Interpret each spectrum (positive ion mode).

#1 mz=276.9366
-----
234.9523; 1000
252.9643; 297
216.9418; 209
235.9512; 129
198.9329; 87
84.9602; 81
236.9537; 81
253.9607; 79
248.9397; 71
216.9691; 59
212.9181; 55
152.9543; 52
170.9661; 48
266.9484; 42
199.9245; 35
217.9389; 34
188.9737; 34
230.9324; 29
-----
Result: Likely inorganic or metal-containing ion. Estimated probability 0.80. Retention time: 0.7 min.

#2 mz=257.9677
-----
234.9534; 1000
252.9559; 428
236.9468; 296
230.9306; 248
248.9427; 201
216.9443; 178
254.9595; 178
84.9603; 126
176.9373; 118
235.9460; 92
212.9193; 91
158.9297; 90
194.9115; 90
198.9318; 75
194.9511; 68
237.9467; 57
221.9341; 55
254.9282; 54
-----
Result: Likely inorganic or metal-containing ion. Estimated probability 0.80. Retention time: 0.1 min.

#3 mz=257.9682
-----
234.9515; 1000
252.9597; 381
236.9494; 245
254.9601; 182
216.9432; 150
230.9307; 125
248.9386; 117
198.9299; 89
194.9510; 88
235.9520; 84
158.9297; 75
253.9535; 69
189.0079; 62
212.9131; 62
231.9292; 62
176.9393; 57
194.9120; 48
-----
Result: Likely inorganic or metal-containing ion. Estimated probability 0.80. Retention time: 0.7 min.

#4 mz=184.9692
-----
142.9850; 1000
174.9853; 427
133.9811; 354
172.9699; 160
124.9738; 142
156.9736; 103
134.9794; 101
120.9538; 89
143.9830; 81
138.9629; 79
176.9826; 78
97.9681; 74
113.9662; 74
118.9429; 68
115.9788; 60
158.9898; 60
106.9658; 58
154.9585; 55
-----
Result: Likely inorganic or metal-containing ion. Estimated probability 0.80. Retention time: 0.7 min.

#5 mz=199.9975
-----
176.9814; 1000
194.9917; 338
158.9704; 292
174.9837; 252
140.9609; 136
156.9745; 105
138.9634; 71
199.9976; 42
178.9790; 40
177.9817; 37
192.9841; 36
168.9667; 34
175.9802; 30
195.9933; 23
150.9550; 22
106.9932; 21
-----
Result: Likely inorganic or metal-containing ion. Estimated probability 0.80. Retention time: 0.6 min.

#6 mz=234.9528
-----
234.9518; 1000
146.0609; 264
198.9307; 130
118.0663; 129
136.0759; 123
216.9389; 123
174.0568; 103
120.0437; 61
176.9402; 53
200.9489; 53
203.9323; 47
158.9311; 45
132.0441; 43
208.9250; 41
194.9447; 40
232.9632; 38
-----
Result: Ion formula probably C4H4N4O2PS2+. A better scan would help confirm this. Retention time: 0.5 min.

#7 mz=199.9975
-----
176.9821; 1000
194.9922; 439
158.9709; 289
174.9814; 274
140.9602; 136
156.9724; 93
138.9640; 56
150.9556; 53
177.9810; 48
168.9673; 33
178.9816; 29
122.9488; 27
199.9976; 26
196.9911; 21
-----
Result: Likely inorganic or metal-containing ion. Estimated probability 0.80. Retention time: 1.1 min.

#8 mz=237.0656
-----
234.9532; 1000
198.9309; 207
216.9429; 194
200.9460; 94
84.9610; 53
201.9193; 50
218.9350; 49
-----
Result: Likely inorganic or metal-containing ion. Estimated probability 0.80. Retention time: 0.9 min.

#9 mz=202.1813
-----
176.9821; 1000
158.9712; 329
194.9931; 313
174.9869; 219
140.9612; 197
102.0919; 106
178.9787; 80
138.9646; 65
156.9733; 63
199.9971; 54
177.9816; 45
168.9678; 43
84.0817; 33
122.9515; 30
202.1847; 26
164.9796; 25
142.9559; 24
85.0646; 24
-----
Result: Ion formula probably C11H24NO2+. Some main peaks are unassigned, so the spectrum may be mixed. Retention time: 0.4 min.

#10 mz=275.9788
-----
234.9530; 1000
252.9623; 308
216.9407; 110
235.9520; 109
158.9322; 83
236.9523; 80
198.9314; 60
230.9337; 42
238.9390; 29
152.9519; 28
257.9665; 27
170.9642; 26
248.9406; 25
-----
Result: Likely inorganic or metal-containing ion. Estimated probability 0.80. Retention time: 0.5 min.

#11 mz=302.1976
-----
102.0917; 1000 (C5H12NO+)
123.1174; 437 (C9H15+)
302.1974; 231 (C15H28NO5+ precursor)
81.0705; 135 (C6H9+)
128.1081; 96 (C7H14NO+)
84.0806; 65 (C5H10N+)
103.0950; 54
248.9409; 45
230.9324; 34
124.1213; 27
266.9530; 27
95.0871; 22
-----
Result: [M+H]+ of C15H27NO5; best candidate, uncertain: CC1(C)CC(OC(=O)CCC(=O)O)CC(C)(C)N1CCO. Estimated probability 0.65. Retention time: 0.7 min.
Possible structures for C15H27NO5 [M+H]+ (probability): CC1(C)CC(OC(=O)CCC(=O)O)CC(C)(C)N1CCO, p=65%; CC1(C)CC(O)CC(C)(C)N1CCOC(=O)CCC(=O)O, p=5%; CCON1C(C)(C)CC(OC(=O)CCC(=O)O)CC1(C)C, p=4%; CC(O)N1C(C)(C)CC(OC(=O)CCC(=O)O)CC1(C)C, p=3%; something else, p=23%

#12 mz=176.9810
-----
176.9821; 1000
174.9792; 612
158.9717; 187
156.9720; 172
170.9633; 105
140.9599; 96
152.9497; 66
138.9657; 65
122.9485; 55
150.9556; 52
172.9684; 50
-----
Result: Likely inorganic or metal-containing ion. Estimated probability 0.80. Retention time: 1.2 min.

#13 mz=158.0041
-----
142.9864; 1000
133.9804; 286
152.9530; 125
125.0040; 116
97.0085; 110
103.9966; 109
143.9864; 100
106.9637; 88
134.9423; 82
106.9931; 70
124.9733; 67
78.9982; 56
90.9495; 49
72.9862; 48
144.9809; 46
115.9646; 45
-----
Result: Likely inorganic or metal-containing ion. Estimated probability 0.80. Retention time: 0.1 min.

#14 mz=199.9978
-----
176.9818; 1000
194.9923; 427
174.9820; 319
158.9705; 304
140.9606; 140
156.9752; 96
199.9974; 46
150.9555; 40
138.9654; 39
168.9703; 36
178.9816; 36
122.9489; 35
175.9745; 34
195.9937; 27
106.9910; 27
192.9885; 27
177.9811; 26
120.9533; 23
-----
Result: Likely inorganic or metal-containing ion. Estimated probability 0.80. Retention time: 0.0 min.

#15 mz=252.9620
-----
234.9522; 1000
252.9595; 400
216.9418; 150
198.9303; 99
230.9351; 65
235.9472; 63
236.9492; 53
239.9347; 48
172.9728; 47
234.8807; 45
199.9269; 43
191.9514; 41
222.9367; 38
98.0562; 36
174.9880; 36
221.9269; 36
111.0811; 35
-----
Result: Likely inorganic or metal-containing ion. Estimated probability 0.80. Retention time: 0.5 min.

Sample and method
Organism: Mus musculus
Mass spectrometer: impact
Preparation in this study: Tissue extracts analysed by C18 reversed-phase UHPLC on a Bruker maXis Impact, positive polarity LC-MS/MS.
Run details: method: C18 RP-UHPLC positive maXis Impact; material: vagina; treatment: Trichomonas colonization
